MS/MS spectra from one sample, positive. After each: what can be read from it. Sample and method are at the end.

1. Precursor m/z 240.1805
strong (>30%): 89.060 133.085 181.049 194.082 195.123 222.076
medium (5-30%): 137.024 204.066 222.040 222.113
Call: Composition C10H26NO5+; not identified further. This scan alone may not settle the call. RT = 0.5 min

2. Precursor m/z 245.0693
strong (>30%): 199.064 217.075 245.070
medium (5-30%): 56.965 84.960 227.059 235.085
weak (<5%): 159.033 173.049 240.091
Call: Reads as metal adduct ion. RT = 0.7 min

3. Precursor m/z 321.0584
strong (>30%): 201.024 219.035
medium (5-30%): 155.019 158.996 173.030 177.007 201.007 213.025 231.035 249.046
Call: Reads as metal adduct ion. RT = 0.3 min

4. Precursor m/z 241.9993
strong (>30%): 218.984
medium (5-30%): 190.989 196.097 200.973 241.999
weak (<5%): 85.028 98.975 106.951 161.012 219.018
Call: Reads as inorganic or metal-containing ion. RT = 0.3 min

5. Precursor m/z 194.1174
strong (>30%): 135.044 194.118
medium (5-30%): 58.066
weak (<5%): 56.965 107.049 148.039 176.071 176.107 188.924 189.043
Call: Likely formula C11H16NO2 ([M]+, ion C11H16NO2+). RT = 0.6 min.
Chance of each structure for C11H16NO2 [M]+: (4-carboxyphenyl)methyl-trimethylazanium, C[N+](C)(C)Cc1ccc(C(=O)O)cc1 0.51; (3-carboxyphenyl)methyl-trimethylazanium, C[N+](C)(C)Cc1cccc(C(=O)O)c1 0.06; none of these 0.43
Fragment ions: 194.118 = precursor; 176.107 = C11H14NO+ (loss of H2O); 135.044 = C8H7O2+ (loss of C3H9N); 107.049 = C7H7O+ (loss of C4H9NO); 58.066 = C3H8N+

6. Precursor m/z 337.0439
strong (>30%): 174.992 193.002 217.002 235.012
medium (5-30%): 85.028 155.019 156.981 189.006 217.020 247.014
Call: Reads as metal adduct ion. RT = 0.4 min

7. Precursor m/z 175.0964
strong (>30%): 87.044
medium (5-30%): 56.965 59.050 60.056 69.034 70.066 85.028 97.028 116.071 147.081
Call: Small ions: 116.071 C5H10NO2+, 87.044 C4H7O2+, 85.028 C4H5O2+, 70.066 C4H8N+, 69.034 C4H5O+, 59.050 C3H7O+. RT = 0.5 min

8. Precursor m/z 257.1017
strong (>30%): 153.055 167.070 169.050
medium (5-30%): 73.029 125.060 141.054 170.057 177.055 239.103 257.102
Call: Best ion formula, uncertain: C12H17O6+. RT = 0.5 min.
Fragment ions: 257.102 = precursor; 177.055 = C10H9O3+ (loss of C2H8O3); 170.057 = C8H10O4+•; 169.050 = C8H9O4+ (loss of C4H8O2); 167.070 = C9H11O3+ (loss of C3H6O3); 153.055 = C8H9O3+; 141.054 = C7H9O3+; 125.060 = C7H9O2+; 73.029 = C3H5O2+

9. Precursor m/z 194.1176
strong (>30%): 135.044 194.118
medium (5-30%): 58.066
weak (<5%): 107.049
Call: Likely formula C11H16NO2 ([M]+, ion C11H16NO2+). RT = 0.0 min.
Chance of each structure for C11H16NO2 [M]+: (4-carboxyphenyl)methyl-trimethylazanium, C[N+](C)(C)Cc1ccc(C(=O)O)cc1 0.52; (3-carboxyphenyl)methyl-trimethylazanium, C[N+](C)(C)Cc1cccc(C(=O)O)c1 0.06; none of these 0.42
Fragment ions: 194.118 = precursor; 135.044 = C8H7O2+ (loss of C3H9N); 107.049 = C7H7O+ (loss of C4H9NO); 58.066 = C3H8N+

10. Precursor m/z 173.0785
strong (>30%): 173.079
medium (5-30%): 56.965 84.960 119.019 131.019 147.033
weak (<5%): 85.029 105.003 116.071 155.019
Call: Small ions: 116.071 C5H10NO2+. RT = 0.4 min

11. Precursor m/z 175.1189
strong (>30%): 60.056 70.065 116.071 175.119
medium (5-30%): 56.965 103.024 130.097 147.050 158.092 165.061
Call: Likely Arginine, NC(N)=NCCCC(N)C(=O)O (C6H14N4O2, [M+H]+). RT = 0.3 min.
Chance of each structure for C6H14N4O2 [M+H]+: Arginine, NC(N)=NCCCC(N)C(=O)O 0.84; none of these 0.16
Fragment ions: 175.119 = precursor; 158.092 = C6H12N3O2+ (loss of NH3); 130.097 = C5H12N3O+ (loss of CH3NO); 116.071 = C5H10NO2+ (piece *CCCC(N)C(=O)O); 70.065 = C4H8N+

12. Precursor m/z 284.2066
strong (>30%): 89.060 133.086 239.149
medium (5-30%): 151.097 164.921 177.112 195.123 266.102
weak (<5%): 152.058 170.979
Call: Tentatively 3,6,9,12,15-Pentaoxaheptadecan-1-ol, CCOCCOCCOCCOCCOCCO (C12H26O6, [M+NH4]+). Class: Organooxygen compounds. RT = 0.6 min.
Chance of each structure for C12H26O6 [M+NH4]+: 3,6,9,12,15-Pentaoxaheptadecan-1-ol, CCOCCOCCOCCOCCOCCO 0.54; none of these 0.46
Fragment ions: 239.149 = C10H23O6+ (loss of C2H7N); 195.123 = C8H19O5+ (loss of C4H11NO); 151.097 = C6H15O4+; 133.086 = C6H13O3+; 89.060 = C4H9O2+

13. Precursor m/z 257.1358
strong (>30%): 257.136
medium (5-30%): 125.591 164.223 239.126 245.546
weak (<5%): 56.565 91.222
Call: Best ion formula, uncertain: C11H22NaO5+. This scan alone may not settle the call. RT = 0.9 min

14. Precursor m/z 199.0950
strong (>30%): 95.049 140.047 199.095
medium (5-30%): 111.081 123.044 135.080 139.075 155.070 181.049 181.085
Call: Neutral losses: H2O to 181.085, CH2O2 + H2O to 135.080. Small ions: 155.070 C8H11O3+, 139.075 C8H11O2+, 135.080 C9H11O+, 123.044 C7H7O2+, 111.081 C7H11O+, 95.049 C6H7O+. RT = 0.7 min

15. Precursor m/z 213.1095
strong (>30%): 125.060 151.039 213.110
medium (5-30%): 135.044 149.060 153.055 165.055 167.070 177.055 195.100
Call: Best ion formula, uncertain: C9H18NaO4+. The call may need more than this one scan. RT = 0.9 min

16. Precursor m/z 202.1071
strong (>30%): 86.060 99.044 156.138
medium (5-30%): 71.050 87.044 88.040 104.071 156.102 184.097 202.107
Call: Likely 4-(4-oxopentanoylamino)butanoic acid, CC(=O)CCC(=O)NCCCC(=O)O (C9H15NO4, [M+H]+). RT = 0.6 min.
Chance of each structure for C9H15NO4 [M+H]+: 4-(4-oxopentanoylamino)butanoic acid, CC(=O)CCC(=O)NCCCC(=O)O 0.77; none of these 0.23
Fragment ions: 202.107 = precursor; 184.097 = C9H14NO3+ (loss of H2O); 156.102 = C8H14NO2+ (loss of CH2O2); 104.071 = C4H10NO2+ (piece *NCCCC(=O)O); 99.044 = C5H7O2+ (piece *C(=O)CCC(C)=O); 88.040 = C3H6NO2+; 87.044 = C4H7O2+ (piece *CCCC(=O)O); 86.060 = C4H8NO+; 71.050 = C4H7O+ (piece *CCC(C)=O)

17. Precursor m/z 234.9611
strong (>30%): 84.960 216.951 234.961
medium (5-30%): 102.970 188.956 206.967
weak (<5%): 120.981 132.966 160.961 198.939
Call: Reads as inorganic or metal-containing ion. RT = 0.2 min

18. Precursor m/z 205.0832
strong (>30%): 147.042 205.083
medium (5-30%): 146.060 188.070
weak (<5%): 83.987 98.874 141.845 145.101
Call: Best ion formula, uncertain: C10H14NaO3+. This scan alone may not settle the call. RT = 0.9 min.
Fragment ions: 205.083 = precursor; 147.042 = C7H8NaO2+ (loss of C3H6O)

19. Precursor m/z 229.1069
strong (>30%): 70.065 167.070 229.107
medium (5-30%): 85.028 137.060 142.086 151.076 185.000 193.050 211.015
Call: Small ions: 167.070 C9H11O3+, 151.076 C9H11O2+, 137.060 C8H9O2+, 85.028 C4H5O2+, 70.065 C4H8N+. RT = 0.6 min

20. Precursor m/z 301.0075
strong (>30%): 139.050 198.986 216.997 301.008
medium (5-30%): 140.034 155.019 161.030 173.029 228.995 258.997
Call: Neutral losses: C2H2O to 258.997. RT = 0.4 min

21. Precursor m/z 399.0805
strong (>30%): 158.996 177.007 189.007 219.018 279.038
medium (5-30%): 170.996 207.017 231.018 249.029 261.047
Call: Reads as metal adduct ion. RT = 0.3 min

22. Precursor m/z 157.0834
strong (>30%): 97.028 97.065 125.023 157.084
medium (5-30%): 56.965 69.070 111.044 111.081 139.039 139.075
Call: Best ion formula, uncertain: C6H14NaO3+. The call may need more than this one scan. RT = 0.5 min

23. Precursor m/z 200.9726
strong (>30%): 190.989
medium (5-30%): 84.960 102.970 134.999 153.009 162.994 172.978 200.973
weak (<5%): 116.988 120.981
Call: Reads as calcium adduct ion (CaC8H3NO3+). RT = 0.2 min

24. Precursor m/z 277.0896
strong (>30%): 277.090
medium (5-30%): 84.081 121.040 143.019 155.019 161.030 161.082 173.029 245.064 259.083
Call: Neutral losses: CH4O to 245.064. Small ions: 161.082 C8H9N4+, 84.081 C5H10N+. RT = 0.3 min

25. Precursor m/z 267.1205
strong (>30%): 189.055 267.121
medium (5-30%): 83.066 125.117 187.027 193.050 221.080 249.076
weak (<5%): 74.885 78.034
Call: Best ion formula, uncertain: C12H20NaO5+. This scan alone may not settle the call. RT = 0.7 min

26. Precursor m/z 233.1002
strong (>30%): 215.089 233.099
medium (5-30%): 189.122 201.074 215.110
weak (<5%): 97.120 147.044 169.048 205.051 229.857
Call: Best ion formula, uncertain: C8H18NaO6+. This scan alone may not settle the call. RT = 0.5 min.
Fragment ions: 233.099 = precursor; 215.089 = C8H16NaO5+ (loss of H2O); 201.074 = C7H14NaO5+ (loss of CH4O)

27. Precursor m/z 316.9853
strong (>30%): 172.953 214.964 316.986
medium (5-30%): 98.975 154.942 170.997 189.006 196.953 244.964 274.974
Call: Reads as inorganic or metal-containing ion. RT = 0.4 min

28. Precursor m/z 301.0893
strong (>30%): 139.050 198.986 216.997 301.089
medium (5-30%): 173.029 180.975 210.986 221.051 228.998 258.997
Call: Best ion formula, uncertain: C11H18NaO8+. Another ion of the same compound would help confirm this. RT = 0.4 min

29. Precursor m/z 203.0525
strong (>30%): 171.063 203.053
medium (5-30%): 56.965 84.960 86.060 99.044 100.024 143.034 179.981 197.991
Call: Likely formula C6H12O6 ([M+Na]+, ion C6H12NaO6+). RT = 0.5 min

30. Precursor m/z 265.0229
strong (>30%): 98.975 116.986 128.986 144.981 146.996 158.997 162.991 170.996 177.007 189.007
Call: Reads as calcium adduct ion (CaC7H13O8+). RT = 0.3 min

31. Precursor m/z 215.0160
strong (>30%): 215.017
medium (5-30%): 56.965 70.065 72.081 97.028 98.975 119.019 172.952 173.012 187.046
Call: No confident match or formula. RT = 0.4 min

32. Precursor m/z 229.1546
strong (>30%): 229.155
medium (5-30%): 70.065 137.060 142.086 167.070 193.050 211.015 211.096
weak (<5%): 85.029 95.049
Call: Likely formula C11H20N2O3 ([M+H]+, ion C11H21N2O3+). This scan alone may not settle the call. RT = 0.6 min.
Chance of each structure for C11H20N2O3 [M+H]+: Pro-ile, CCC(C)C(NC(=O)C1CCCN1)C(=O)O 0.04; Leucylproline, CC(C)CC(N)C(=O)N1CCCC1C(=O)O 0.03; H-Ile-Pro-OH, CCC(C)C(N)C(=O)N1CCCC1C(=O)O 0.03; none of these 0.90
Fragment ions: 229.155 = precursor; 142.086 = C7H12NO2+ (loss of C4H9NO); 137.060 = C8H9O2+ (loss of C3H12N2O); 95.049 = C6H7O+; 85.029 = C4H5O2+; 70.065 = C4H8N+

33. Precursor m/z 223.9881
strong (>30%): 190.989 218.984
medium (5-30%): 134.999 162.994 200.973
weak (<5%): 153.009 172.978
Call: Reads as metal adduct ion. RT = 0.2 min

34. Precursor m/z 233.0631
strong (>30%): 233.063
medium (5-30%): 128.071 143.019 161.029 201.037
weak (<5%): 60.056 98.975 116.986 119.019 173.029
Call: Neutral losses: CH4O to 201.037. Small ions: 128.071 C6H10NO2+. RT = 0.3 min

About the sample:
Organism or sample type: Homo sapiens
Mass spectrometer: Q Exactive
Preparation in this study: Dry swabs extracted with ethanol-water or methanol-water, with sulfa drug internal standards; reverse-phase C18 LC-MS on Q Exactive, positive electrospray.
This injection: material: nasal cavity swab; time: day 1; extract: ethanol-water (1:1); treatment: bacteriophage therapy with antibiotics; method: C18 reverse phase, positive ESI, Q Exactive; clinical group: Staphylococcus aureus device infection
Project: Bacteriophage
